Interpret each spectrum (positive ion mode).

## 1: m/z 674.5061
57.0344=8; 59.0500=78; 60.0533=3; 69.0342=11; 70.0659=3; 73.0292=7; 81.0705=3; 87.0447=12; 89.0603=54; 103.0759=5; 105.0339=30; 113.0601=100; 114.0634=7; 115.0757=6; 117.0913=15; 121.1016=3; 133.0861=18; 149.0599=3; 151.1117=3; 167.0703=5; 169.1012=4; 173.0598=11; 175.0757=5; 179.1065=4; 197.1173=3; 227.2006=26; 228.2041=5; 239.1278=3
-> Low-mass fragments fit 117.0913 C6H13O2+, 115.0757 C6H11O2+, 113.0601 C6H9O2+, 89.0603 C4H9O2+, 87.0447 C4H7O2+, 73.0292 C3H5O2+, 69.0342 C4H5O+, 59.0500 C3H7O+. Possible markers: 89.0603 (polyethylene glycol unit). Elutes at 18.9 min.

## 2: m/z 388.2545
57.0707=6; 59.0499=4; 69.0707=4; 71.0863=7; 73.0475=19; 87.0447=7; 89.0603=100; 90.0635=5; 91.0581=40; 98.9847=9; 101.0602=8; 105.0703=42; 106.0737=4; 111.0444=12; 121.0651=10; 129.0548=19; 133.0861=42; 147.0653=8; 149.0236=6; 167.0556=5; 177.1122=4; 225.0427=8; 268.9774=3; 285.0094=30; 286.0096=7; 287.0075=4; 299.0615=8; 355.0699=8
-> Low-mass fragments fit 129.0548 C6H9O3+, 121.0651 C8H9O+, 111.0444 C6H7O2+, 105.0703 C8H9+, 101.0602 C5H9O2+, 89.0603 C4H9O2+, 87.0447 C4H7O2+, 71.0863 C5H11+. Possible markers: 89.0603 (polyethylene glycol unit). Elutes at 18.9 min.

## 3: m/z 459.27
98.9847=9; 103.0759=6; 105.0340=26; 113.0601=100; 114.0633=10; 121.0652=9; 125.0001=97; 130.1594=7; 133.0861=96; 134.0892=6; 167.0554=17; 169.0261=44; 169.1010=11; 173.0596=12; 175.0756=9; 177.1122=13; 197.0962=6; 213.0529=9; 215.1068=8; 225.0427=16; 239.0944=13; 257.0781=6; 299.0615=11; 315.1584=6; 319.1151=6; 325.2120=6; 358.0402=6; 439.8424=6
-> Low-mass fragments fit 130.1594 C8H20N+, 121.0652 C8H9O+, 113.0601 C6H9O2+, 103.0759 C5H11O2+. Elutes at 18.9 min.

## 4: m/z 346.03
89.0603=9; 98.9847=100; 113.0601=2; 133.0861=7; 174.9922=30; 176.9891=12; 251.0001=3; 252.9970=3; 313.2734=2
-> Low-mass fragments fit 89.0603 C4H9O2+. Elutes at 18.9 min.

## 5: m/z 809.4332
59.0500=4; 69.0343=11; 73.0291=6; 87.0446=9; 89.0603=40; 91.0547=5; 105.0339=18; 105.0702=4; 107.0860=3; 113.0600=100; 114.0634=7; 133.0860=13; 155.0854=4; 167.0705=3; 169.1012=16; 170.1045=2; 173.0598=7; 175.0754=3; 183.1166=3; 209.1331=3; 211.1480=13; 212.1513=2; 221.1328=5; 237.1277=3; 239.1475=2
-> Low-mass fragments fit 113.0600 C6H9O2+, 89.0603 C4H9O2+, 87.0446 C4H7O2+, 73.0291 C3H5O2+, 69.0343 C4H5O+. Possible markers: 89.0603 (polyethylene glycol unit). Elutes at 18.9 min.

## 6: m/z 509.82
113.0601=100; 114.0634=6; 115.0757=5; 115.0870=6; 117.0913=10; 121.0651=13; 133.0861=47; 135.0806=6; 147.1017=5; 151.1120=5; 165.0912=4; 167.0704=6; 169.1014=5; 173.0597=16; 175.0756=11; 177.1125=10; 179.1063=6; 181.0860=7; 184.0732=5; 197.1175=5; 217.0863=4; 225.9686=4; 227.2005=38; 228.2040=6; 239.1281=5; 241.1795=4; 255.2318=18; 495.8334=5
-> Low-mass fragments fit 169.1014 C13H13+, 135.0806 C9H11O+, 121.0651 C8H9O+, 117.0913 C6H13O2+, 115.0870 C5H11N2O+, 115.0757 C6H11O2+, 113.0601 C6H9O2+. Elutes at 18.9 min.

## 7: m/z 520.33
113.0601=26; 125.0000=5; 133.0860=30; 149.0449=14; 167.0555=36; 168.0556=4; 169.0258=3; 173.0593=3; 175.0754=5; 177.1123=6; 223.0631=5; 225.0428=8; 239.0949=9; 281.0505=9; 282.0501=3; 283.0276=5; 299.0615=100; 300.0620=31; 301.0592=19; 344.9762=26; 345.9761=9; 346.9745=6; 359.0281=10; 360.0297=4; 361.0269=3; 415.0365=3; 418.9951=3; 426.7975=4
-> Reads as siloxane background ion. Elutes at 18.9 min.

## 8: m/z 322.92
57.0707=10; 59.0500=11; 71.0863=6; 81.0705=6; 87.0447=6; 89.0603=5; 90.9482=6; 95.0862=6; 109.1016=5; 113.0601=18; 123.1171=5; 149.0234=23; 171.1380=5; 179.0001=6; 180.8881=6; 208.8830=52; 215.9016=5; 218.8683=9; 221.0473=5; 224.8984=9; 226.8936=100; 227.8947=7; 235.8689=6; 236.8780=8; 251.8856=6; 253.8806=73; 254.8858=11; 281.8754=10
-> Low-mass fragments fit 113.0601 C6H9O2+, 109.1016 C8H13+, 95.0862 C7H11+, 89.0603 C4H9O2+, 87.0447 C4H7O2+, 81.0705 C6H9+, 71.0863 C5H11+. Elutes at 19.0 min.

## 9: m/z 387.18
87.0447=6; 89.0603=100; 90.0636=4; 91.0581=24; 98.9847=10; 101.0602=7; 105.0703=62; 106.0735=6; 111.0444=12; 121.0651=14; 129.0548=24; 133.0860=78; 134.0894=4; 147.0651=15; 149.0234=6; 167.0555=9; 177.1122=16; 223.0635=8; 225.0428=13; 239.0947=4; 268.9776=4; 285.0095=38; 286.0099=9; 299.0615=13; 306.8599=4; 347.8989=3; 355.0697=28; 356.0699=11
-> Low-mass fragments fit 129.0548 C6H9O3+, 121.0651 C8H9O+, 111.0444 C6H7O2+, 105.0703 C8H9+, 101.0602 C5H9O2+, 89.0603 C4H9O2+, 87.0447 C4H7O2+. Possible markers: 89.0603 (polyethylene glycol unit). Elutes at 19.0 min.

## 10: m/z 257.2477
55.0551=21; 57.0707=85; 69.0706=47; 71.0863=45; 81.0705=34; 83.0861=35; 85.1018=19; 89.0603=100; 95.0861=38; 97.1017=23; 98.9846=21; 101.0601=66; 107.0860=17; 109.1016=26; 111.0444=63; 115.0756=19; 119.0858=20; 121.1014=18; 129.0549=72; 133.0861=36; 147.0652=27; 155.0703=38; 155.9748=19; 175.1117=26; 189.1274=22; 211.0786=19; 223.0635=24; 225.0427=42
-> Low-mass fragments fit 115.0756 C6H11O2+, 101.0601 C5H9O2+, 97.1017 C7H13+, 89.0603 C4H9O2+, 85.1018 C6H13+, 83.0861 C6H11+, 71.0863 C5H11+, 69.0706 C5H9+. Possible markers: 89.0603 (polyethylene glycol unit). Elutes at 19.0 min.

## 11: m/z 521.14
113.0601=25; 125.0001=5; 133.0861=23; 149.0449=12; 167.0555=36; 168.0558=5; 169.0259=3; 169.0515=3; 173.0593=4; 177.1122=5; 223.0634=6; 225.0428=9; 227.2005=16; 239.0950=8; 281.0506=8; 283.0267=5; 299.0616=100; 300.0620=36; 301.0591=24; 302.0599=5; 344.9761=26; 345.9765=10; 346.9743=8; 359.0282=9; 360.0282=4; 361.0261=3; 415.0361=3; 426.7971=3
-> Reads as siloxane background ion. Elutes at 19.0 min.

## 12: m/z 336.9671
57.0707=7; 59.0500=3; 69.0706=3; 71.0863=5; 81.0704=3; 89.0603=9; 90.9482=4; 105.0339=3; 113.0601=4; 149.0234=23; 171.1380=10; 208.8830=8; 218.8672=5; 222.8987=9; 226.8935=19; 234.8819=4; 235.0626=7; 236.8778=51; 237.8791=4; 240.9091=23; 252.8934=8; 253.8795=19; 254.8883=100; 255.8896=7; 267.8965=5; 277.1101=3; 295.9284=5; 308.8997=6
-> Reads as inorganic or metal-containing ion. Elutes at 19.0 min.

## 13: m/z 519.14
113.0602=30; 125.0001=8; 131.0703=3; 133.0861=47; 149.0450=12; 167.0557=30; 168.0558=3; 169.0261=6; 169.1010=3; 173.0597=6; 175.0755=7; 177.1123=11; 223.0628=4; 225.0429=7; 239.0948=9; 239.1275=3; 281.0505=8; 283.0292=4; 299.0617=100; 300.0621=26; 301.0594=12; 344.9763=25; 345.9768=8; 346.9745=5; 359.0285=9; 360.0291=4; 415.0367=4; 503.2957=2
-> Low-mass fragments fit 149.0450 C5H9O5+, 113.0602 C6H9O2+. Elutes at 19.0 min.

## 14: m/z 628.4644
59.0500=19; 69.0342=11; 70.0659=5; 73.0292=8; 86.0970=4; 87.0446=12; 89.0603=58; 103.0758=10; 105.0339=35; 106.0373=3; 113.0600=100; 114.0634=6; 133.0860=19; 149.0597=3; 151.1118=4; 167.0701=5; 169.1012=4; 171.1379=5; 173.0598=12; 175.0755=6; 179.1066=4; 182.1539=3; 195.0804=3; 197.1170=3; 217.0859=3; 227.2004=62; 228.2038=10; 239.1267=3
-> Low-mass fragments fit 113.0600 C6H9O2+, 103.0758 C5H11O2+, 89.0603 C4H9O2+, 87.0446 C4H7O2+, 73.0292 C3H5O2+, 69.0342 C4H5O+, 59.0500 C3H7O+. Possible markers: 89.0603 (polyethylene glycol unit). Elutes at 19.0 min.

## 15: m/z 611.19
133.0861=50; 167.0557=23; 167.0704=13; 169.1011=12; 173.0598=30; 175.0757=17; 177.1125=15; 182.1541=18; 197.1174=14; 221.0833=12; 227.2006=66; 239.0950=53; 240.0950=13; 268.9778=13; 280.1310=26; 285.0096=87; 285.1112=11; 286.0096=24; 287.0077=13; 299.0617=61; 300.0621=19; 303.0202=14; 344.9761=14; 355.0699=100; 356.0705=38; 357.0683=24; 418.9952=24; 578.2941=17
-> Reads as siloxane background ion. Elutes at 19.0 min.

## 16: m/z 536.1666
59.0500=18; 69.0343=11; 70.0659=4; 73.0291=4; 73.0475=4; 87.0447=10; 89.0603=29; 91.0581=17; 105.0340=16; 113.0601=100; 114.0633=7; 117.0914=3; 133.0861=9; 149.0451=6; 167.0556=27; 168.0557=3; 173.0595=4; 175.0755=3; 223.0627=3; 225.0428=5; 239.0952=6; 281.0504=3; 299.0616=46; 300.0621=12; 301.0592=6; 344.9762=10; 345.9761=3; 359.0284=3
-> Low-mass fragments fit 149.0451 C5H9O5+, 113.0601 C6H9O2+, 89.0603 C4H9O2+, 87.0447 C4H7O2+, 69.0343 C4H5O+, 59.0500 C3H7O+. Possible markers: 89.0603 (polyethylene glycol unit). Elutes at 19.0 min.

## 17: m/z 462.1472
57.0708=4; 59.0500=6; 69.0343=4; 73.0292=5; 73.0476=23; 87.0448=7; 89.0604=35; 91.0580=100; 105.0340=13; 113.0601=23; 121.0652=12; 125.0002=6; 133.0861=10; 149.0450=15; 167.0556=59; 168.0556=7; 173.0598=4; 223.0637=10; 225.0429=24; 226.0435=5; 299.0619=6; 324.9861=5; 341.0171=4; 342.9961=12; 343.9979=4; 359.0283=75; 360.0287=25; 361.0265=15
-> Reads as siloxane background ion. Elutes at 19.0 min.

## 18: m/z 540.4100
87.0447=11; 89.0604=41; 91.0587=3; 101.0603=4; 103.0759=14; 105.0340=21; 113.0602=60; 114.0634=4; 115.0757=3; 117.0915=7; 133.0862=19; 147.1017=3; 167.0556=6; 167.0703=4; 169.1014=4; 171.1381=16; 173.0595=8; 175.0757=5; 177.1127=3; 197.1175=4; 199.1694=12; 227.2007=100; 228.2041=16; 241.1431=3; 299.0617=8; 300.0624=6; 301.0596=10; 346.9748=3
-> Low-mass fragments fit 117.0915 C6H13O2+, 113.0602 C6H9O2+, 103.0759 C5H11O2+, 89.0604 C4H9O2+, 87.0447 C4H7O2+. Possible markers: 89.0604 (polyethylene glycol unit). Elutes at 19.1 min.

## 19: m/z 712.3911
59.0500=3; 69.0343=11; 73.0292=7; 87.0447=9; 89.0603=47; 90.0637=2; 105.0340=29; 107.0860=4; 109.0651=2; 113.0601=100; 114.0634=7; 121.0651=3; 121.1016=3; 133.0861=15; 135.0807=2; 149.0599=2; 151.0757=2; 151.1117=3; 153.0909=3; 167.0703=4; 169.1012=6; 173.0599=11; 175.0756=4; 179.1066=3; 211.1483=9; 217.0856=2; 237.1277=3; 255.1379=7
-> Low-mass fragments fit 113.0601 C6H9O2+, 89.0603 C4H9O2+, 87.0447 C4H7O2+, 73.0292 C3H5O2+, 69.0343 C4H5O+. Possible markers: 89.0603 (polyethylene glycol unit). Elutes at 19.1 min.

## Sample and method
Sample origin: Theonella swinhoei
Instrument: Q Exactive
Strain: yellow chemotype
Material: whole sponge
Title: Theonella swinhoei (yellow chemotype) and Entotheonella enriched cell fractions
